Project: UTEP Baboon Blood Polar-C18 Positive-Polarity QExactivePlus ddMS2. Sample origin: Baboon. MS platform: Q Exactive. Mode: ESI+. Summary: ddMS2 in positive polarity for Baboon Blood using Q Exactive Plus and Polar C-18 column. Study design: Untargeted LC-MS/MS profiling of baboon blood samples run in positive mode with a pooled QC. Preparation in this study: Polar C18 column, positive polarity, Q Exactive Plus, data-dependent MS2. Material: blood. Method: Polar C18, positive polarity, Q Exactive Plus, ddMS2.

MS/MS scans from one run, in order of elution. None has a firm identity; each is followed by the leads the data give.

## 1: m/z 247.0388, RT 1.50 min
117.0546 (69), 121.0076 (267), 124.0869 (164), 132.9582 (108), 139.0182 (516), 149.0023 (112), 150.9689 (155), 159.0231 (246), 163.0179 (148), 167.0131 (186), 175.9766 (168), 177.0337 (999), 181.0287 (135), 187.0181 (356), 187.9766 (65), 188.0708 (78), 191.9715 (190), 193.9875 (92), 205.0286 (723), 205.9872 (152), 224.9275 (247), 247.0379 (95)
Losses from the precursor: C2H2O to 205.0286, C2H4O2 to 187.0181. Fragments with one fitting formula: 117.0546 C5H9O3+. Formula: undetermined. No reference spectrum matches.

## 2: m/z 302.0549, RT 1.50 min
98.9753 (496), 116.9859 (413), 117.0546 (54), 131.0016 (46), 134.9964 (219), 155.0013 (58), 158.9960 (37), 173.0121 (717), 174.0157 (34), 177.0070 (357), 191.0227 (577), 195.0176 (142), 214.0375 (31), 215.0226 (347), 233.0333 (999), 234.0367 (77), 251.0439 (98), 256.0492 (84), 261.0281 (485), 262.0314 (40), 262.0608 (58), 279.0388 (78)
Likely metal adduct ion.

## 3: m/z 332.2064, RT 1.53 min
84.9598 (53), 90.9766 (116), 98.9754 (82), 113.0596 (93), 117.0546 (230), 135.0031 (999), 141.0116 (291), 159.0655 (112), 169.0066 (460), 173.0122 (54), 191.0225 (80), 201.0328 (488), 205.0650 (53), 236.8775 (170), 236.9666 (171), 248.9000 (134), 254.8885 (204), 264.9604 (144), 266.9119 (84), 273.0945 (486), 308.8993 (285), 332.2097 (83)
Fragments with one fitting formula: 159.0655 C7H11O4+, 117.0546 C5H9O3+, 113.0596 C6H9O2+. Formula: undetermined. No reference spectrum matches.

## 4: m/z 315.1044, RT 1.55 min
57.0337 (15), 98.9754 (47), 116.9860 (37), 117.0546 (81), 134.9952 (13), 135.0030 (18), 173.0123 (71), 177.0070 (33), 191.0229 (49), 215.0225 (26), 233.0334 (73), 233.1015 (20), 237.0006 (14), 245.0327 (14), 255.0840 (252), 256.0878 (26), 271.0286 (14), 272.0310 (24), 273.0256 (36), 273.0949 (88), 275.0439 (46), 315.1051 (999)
Composition C12H20NaO8+; not identified further. This scan alone may not settle the call.

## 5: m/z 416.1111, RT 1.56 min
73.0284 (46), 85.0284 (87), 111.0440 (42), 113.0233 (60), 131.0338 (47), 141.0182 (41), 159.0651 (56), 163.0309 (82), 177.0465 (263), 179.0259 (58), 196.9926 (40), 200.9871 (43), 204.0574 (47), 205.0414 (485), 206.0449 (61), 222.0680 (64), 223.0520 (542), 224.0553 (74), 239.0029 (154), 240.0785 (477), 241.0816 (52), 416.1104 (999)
Tentative composition C18H23ClNO8+. Likely class: Organooxygen compounds.
Possible structures for C18H22ClNO8 [M+H]+ (probability): NC1(c2ccccc2Cl)CCCC(OC2OC(C(=O)O)C(O)C(O)C2O)C1=O (in silico) (0.14); something else (0.86)
Fragment ions: 416.1104 precursor; 240.0785 C12H15ClNO2+; 223.0520 C12H12ClO2+; 222.0680 C12H13ClNO+; 205.0414 C12H10ClO+; 204.0574 C12H11ClN+; 179.0259 C10H8ClO+; 177.0465 C11H10Cl+; 163.0309 C10H8Cl+; 159.0651 C7H11O4+; 141.0182 C6H5O4+; 131.0338 C5H7O4+; 113.0233 C5H5O3+; 111.0440 C6H7O2+; 85.0284 C4H5O2+; 73.0284 C3H5O2+

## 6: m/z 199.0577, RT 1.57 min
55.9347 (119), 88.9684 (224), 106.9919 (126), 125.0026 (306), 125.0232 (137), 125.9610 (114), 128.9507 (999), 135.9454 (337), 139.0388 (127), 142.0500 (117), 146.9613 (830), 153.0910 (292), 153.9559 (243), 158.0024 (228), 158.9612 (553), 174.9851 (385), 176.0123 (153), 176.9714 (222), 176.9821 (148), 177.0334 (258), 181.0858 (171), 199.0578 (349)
Fragments with one fitting formula: 142.0500 C6H8NO3+, 125.0232 C6H5O3+. Formula: undetermined. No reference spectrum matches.

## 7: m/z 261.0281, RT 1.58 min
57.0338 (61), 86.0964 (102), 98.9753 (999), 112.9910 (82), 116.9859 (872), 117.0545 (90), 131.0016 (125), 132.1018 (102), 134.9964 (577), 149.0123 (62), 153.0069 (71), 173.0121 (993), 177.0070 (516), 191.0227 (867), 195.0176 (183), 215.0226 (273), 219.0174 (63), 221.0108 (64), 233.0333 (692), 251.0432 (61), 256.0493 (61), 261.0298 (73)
Probably not a sample metabolite as such: calcium adduct ion, CaC8H13O7+.

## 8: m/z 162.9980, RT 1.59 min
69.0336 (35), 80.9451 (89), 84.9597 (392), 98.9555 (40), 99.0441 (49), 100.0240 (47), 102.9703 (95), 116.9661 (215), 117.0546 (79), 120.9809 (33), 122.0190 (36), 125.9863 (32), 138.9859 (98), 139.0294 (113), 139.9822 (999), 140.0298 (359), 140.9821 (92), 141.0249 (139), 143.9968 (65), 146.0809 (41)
Likely inorganic or metal-containing ion. This scan alone may not settle the call.
